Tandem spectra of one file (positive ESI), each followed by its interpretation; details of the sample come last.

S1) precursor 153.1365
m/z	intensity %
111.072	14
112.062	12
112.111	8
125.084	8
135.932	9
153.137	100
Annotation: Best ion formula, uncertain: C9H17N2+. This scan alone may not settle the call. Observed at 9.8 min.

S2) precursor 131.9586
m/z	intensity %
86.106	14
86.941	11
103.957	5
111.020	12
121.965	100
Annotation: Reads as inorganic or metal-containing ion. This scan alone may not settle the call. Observed at 9.9 min.

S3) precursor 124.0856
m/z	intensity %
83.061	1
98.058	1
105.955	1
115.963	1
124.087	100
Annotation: Composition C6H10N3+; not identified further. This scan alone may not settle the call. Observed at 9.9 min.

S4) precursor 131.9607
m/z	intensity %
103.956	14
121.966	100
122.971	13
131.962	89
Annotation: Reads as inorganic or metal-containing ion. This scan alone may not settle the call. Observed at 9.9 min.

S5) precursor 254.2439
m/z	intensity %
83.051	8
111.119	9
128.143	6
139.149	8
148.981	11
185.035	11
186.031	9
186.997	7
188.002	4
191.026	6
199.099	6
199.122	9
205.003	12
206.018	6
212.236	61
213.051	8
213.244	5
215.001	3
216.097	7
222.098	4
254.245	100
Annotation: By mass alone: 128.143 C8H18N+. Observed at 9.9 min.

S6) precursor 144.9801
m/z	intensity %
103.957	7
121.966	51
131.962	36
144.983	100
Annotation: Reads as inorganic or metal-containing ion. Observed at 10.0 min.

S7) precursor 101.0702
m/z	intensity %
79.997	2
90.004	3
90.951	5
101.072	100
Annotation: Best ion formula, uncertain: C4H9N2O+. Observed at 10.0 min.

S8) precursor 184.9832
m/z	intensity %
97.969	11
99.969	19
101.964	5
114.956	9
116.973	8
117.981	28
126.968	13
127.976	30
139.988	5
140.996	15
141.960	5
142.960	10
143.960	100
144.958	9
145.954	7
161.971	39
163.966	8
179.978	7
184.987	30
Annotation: Reads as inorganic or metal-containing ion. Observed at 10.0 min.

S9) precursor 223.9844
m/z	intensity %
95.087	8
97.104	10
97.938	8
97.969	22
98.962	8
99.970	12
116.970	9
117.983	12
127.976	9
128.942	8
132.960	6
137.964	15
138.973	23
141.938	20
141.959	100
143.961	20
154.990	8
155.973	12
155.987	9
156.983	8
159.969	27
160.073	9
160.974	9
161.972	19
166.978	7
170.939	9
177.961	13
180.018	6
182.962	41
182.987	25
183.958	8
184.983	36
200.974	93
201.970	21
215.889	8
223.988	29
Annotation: Reads as inorganic or metal-containing ion. This scan alone may not settle the call. Observed at 10.0 min.

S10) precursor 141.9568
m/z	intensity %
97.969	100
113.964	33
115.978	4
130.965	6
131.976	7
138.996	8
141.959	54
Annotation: Reads as inorganic or metal-containing ion. Observed at 10.0 min.

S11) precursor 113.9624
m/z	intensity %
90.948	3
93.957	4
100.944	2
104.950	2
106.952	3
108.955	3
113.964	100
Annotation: Reads as inorganic or metal-containing ion. Observed at 10.0 min.

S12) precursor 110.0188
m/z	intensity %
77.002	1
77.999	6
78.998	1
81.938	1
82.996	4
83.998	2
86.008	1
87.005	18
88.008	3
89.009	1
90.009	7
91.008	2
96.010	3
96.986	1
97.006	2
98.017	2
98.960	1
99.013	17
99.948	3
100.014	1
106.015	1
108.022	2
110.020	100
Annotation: Probably not a sample metabolite as such: magnesium adduct ion, MgC2H7O2Na+. This scan alone may not settle the call. Observed at 10.0 min.

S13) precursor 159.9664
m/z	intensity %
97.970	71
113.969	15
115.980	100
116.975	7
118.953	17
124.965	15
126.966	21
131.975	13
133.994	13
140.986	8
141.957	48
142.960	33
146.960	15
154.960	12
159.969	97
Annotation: Reads as inorganic or metal-containing ion. This scan alone may not settle the call. Observed at 10.0 min.

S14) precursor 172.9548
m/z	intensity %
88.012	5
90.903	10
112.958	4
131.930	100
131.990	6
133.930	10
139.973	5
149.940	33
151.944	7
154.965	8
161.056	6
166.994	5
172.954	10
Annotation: Reads as inorganic or metal-containing ion. Observed at 10.0 min.

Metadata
Source: Homo sapiens
MS platform: maXis
Preparation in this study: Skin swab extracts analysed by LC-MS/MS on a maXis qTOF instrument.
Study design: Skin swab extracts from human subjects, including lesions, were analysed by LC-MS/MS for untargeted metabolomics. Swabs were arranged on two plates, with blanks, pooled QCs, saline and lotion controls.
Sample metadata: material: skin swab extract
Data set: skin swabs
